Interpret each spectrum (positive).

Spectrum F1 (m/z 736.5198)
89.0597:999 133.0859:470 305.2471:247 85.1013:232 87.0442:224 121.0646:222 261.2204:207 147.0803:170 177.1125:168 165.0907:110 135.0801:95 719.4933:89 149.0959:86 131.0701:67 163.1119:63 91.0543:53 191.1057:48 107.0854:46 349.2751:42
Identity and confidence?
Likely formula C38H70O12 ([M+NH4]+, ion C38H74NO12+). Class: Phenol ethers. Retention 399 s.
Peak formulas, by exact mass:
  m/z 85.1013 C6H13+
  m/z 87.0442 C4H7O2+
  m/z 89.0597 C4H9O2+
  m/z 91.0543 C7H7+
  m/z 107.0854 C8H11+
  m/z 121.0646 C8H9O+
  m/z 131.0701 C6H11O3+
  m/z 133.0859 C6H13O3+
  m/z 147.0803 C10H11O+
  m/z 163.1119 C11H15O+
  m/z 165.0907 C10H13O2+
  m/z 177.1125 C8H17O4+
  m/z 191.1057 C12H15O2+
  m/z 261.2204 C18H29O+
  m/z 305.2471 C20H33O2+
  m/z 719.4933 C38H71O12+
Ranked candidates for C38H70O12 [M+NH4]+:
  CCCCCCCCCCc1ccc(OCCOCCOCCOCCOCCOCCOCCOCCOCCOCCOCCO)cc1 (in silico) (12%)
  something else (88%)

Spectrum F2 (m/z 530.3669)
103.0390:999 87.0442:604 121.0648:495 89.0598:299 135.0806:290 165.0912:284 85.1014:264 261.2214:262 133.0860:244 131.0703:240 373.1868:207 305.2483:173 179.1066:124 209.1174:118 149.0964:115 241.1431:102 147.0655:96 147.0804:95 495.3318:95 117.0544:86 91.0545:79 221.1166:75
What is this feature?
Likely formula C28H48O8 ([M+NH4]+, ion C28H52NO8+). This scan alone may not settle the call. Retention 399 s.
Peak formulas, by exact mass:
  m/z 85.1014 C6H13+
  m/z 87.0442 C4H7O2+
  m/z 91.0545 C7H7+
  m/z 103.0390 C4H7O3+
  m/z 117.0544 C5H9O3+
  m/z 121.0648 C8H9O+
  m/z 131.0703 C6H11O3+
  m/z 147.0655 C6H11O4+
  m/z 147.0804 C10H11O+
  m/z 165.0912 C10H13O2+
  m/z 179.1066 C11H15O2+
  m/z 209.1174 C12H17O3+
  m/z 221.1166 C13H17O3+
  m/z 241.1431 C13H21O4+
  m/z 261.2214 C18H29O+
  m/z 305.2483 C20H33O2+
  m/z 373.1868 C18H29O8+
  m/z 495.3318 C28H47O7+

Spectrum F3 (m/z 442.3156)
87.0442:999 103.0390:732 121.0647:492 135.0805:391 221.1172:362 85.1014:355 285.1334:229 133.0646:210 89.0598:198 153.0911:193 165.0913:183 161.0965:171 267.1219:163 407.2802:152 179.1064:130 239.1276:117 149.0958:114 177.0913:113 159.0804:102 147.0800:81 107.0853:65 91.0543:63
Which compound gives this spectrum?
Likely formula C24H40O6 ([M+NH4]+, ion C24H44NO6+). Retention 399 s.
Peak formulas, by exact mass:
  m/z 85.1014 C6H13+
  m/z 87.0442 C4H7O2+
  m/z 91.0543 C7H7+
  m/z 103.0390 C4H7O3+
  m/z 107.0853 C8H11+
  m/z 121.0647 C8H9O+
  m/z 133.0646 C9H9O+
  m/z 147.0800 C10H11O+
  m/z 153.0911 C9H13O2+
  m/z 159.0804 C11H11O+
  m/z 161.0965 C11H13O+
  m/z 165.0913 C10H13O2+
  m/z 177.0913 C11H13O2+
  m/z 179.1064 C11H15O2+
  m/z 221.1172 C13H17O3+
  m/z 239.1276 C13H19O4+
  m/z 285.1334 C14H21O6+
  m/z 407.2802 C24H39O5+

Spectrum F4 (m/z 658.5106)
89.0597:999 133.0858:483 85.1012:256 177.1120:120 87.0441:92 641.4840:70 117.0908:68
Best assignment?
Tentatively C13-Alcohol-10-ethoxylate, CCCCCCCCCCCCCOCCOCCOCCOCCOCCOCCOCCOCCOCCOCCO or a related isomer (C33H68O11, [M+NH4]+). Retention 400 s.
Peak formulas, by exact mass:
  m/z 85.1012 C6H13+
  m/z 87.0441 C4H7O2+
  m/z 89.0597 C4H9O2+
  m/z 117.0908 C6H13O2+
  m/z 133.0858 C6H13O3+
  m/z 177.1120 C8H17O4+
  m/z 641.4840 C33H69O11+
Ranked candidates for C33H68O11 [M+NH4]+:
  C13-Alcohol-10-ethoxylate, CCCCCCCCCCCCCOCCOCCOCCOCCOCCOCCOCCOCCOCCOCCO (41%)
  CC(C)CCCCCCCCCCOCCOCCOCCOCCOCCOCCOCCOCCOCCOCCO (5%)
  something else (54%)

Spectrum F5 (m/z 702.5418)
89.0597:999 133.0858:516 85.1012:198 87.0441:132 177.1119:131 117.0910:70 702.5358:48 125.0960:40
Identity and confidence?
Low-mass fragments fit 133.0858 C6H13O3+, 117.0910 C6H13O2+, 89.0597 C4H9O2+, 87.0441 C4H7O2+, 85.1012 C6H13+. Retention 402 s.

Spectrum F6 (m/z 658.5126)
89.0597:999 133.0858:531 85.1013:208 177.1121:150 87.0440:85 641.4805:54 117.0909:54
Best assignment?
Tentatively C13-Alcohol-10-ethoxylate, CCCCCCCCCCCCCOCCOCCOCCOCCOCCOCCOCCOCCOCCOCCO or a related isomer (C33H68O11, [M+NH4]+). Class: Organooxygen compounds. Retention 404 s.
Peak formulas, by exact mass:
  m/z 85.1013 C6H13+
  m/z 87.0440 C4H7O2+
  m/z 89.0597 C4H9O2+
  m/z 117.0909 C6H13O2+
  m/z 133.0858 C6H13O3+
  m/z 177.1121 C8H17O4+
Ranked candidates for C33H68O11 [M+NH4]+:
  C13-Alcohol-10-ethoxylate, CCCCCCCCCCCCCOCCOCCOCCOCCOCCOCCOCCOCCOCCOCCO (41%)
  CC(C)CCCCCCCCCCOCCOCCOCCOCCOCCOCCOCCOCCOCCOCCO (5%)
  something else (54%)

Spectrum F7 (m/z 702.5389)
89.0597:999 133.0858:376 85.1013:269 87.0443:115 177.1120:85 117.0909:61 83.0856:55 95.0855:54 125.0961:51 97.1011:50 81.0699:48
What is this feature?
Likely formula C35H72O12 ([M+NH4]+, ion C35H76NO12+). Retention 405 s.
Peak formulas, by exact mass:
  m/z 81.0699 C6H9+
  m/z 83.0856 C6H11+
  m/z 85.1013 C6H13+
  m/z 87.0443 C4H7O2+
  m/z 89.0597 C4H9O2+
  m/z 95.0855 C7H11+
  m/z 97.1011 C7H13+
  m/z 117.0909 C6H13O2+
  m/z 133.0858 C6H13O3+
  m/z 177.1120 C8H17O4+
Ranked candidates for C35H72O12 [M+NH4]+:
  CCCCCCCCCCCCCOCCOCCOCCOCCOCCOCCOCCOCCOCCOCCOCCO (47%)
  CC(C)CCCCCCCCCCOCCOCCOCCOCCOCCOCCOCCOCCOCCOCCOCCO (4%)
  something else (49%)

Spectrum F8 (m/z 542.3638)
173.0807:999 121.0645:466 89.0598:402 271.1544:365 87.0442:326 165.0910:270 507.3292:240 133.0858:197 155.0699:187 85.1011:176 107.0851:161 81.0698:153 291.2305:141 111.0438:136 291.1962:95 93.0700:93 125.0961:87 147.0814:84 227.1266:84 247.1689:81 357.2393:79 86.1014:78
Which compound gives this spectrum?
Low-mass fragments fit 133.0858 C6H13O3+, 121.0645 C8H9O+, 111.0438 C6H7O2+, 107.0851 C8H11+, 93.0700 C7H9+, 89.0598 C4H9O2+, 87.0442 C4H7O2+, 85.1011 C6H13+, 81.0698 C6H9+. Retention 406 s.

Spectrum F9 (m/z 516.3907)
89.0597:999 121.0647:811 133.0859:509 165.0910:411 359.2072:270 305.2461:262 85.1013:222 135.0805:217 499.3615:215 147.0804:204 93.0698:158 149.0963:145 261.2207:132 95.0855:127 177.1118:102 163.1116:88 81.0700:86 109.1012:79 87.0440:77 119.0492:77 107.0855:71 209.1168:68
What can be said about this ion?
Tentatively CCCCCCCCCCc1ccc(OCCOCCOCCOCCOCCOCCO)cc1 or a related isomer (C28H50O7, [M+NH4]+). Retention 408 s.
Peak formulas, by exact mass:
  m/z 81.0700 C6H9+
  m/z 85.1013 C6H13+
  m/z 87.0440 C4H7O2+
  m/z 93.0698 C7H9+
  m/z 95.0855 C7H11+
  m/z 107.0855 C8H11+
  m/z 109.1012 C8H13+
  m/z 119.0492 C8H7O+
  m/z 121.0647 C8H9O+
  m/z 147.0804 C10H11O+
  m/z 163.1116 C11H15O+
  m/z 165.0910 C10H13O2+
  m/z 209.1168 C12H17O3+
  m/z 261.2207 C18H29O+
  m/z 359.2072 C18H31O7+
  m/z 499.3615 C28H51O7+
Ranked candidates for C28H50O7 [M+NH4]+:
  CCCCCCCCCCc1ccc(OCCOCCOCCOCCOCCOCCO)cc1 (30%)
  CCCCCCCC(C)(C)c1ccc(OCCOCCOCCOCCOCCOCCO)cc1 (in silico) (3%)
  something else (67%)

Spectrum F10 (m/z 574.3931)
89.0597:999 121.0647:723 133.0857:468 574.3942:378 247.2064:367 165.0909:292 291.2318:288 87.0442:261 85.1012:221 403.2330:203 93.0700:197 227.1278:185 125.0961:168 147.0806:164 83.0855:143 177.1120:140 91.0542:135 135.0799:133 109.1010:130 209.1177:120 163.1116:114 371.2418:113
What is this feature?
Best ion formula, uncertain: C30H56NO9+. Retention 408 s.
Peak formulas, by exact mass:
  m/z 83.0855 C6H11+
  m/z 85.1012 C6H13+
  m/z 87.0442 C4H7O2+
  m/z 89.0597 C4H9O2+
  m/z 91.0542 C7H7+
  m/z 93.0700 C7H9+
  m/z 109.1010 C8H13+
  m/z 121.0647 C8H9O+
  m/z 133.0857 C6H13O3+
  m/z 147.0806 C10H11O+
  m/z 163.1116 C11H15O+
  m/z 165.0909 C10H13O2+
  m/z 177.1120 C8H17O4+
  m/z 209.1177 C12H17O3+
  m/z 227.1278 C12H19O4+
  m/z 247.2064 C17H27O+
  m/z 291.2318 C19H31O2+
  m/z 371.2418 C20H35O6+
  m/z 403.2330 C20H35O8+
  m/z 574.3942 C30H56NO9+ precursor

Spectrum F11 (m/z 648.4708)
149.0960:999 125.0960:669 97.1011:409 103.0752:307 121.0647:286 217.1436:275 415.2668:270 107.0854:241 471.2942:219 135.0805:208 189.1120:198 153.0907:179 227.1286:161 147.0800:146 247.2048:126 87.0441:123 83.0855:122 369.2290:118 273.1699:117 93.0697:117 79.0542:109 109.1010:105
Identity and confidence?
Low-mass fragments fit 121.0647 C8H9O+, 109.1010 C8H13+, 107.0854 C8H11+, 103.0752 C5H11O2+, 97.1011 C7H13+, 93.0697 C7H9+, 87.0441 C4H7O2+, 83.0855 C6H11+, 79.0542 C6H7+. Retention 408 s.

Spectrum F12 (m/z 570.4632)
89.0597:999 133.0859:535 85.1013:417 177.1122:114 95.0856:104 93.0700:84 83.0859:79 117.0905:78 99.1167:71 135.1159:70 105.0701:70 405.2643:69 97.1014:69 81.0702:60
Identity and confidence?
Low-mass fragments fit 133.0859 C6H13O3+, 105.0701 C8H9+, 99.1167 C7H15+, 97.1014 C7H13+, 95.0856 C7H11+, 93.0700 C7H9+, 89.0597 C4H9O2+, 85.1013 C6H13+, 83.0859 C6H11+, 81.0702 C6H9+. Retention 410 s.

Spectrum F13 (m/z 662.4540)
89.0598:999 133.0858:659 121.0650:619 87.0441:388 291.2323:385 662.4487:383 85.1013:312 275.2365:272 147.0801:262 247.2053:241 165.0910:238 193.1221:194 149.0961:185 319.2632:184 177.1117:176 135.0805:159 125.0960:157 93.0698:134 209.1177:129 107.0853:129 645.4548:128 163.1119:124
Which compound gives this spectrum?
Low-mass fragments fit 163.1119 C11H15O+, 133.0858 C6H13O3+, 121.0650 C8H9O+, 107.0853 C8H11+, 93.0698 C7H9+, 89.0598 C4H9O2+, 87.0441 C4H7O2+, 85.1013 C6H13+. Retention 411 s.

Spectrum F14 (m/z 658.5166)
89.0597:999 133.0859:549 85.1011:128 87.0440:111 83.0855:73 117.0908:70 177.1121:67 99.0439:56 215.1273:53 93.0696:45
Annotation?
Low-mass fragments fit 133.0859 C6H13O3+, 117.0908 C6H13O2+, 99.0439 C5H7O2+, 89.0597 C4H9O2+, 87.0440 C4H7O2+, 85.1011 C6H13+, 83.0855 C6H11+. Retention 411 s.

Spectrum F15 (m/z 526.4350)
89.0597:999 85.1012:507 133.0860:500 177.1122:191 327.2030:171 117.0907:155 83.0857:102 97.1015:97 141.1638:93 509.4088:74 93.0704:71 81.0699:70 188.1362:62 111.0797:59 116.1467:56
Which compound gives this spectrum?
Low-mass fragments fit 141.1638 C10H21+, 133.0860 C6H13O3+, 117.0907 C6H13O2+, 97.1015 C7H13+, 93.0704 C7H9+, 89.0597 C4H9O2+, 85.1012 C6H13+, 83.0857 C6H11+, 81.0699 C6H9+. Retention 412 s.

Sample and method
Organism listed for the study: Homo sapiens
Acquired on: Q Exactive
Preparation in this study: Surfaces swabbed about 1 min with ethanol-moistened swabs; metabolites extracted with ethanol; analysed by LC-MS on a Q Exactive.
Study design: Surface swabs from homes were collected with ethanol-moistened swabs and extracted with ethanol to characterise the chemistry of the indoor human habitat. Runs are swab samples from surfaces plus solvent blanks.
Run details: extract: ethanol; setting: house; material: surface swab
Dataset: Homechem LCMS data
Keywords: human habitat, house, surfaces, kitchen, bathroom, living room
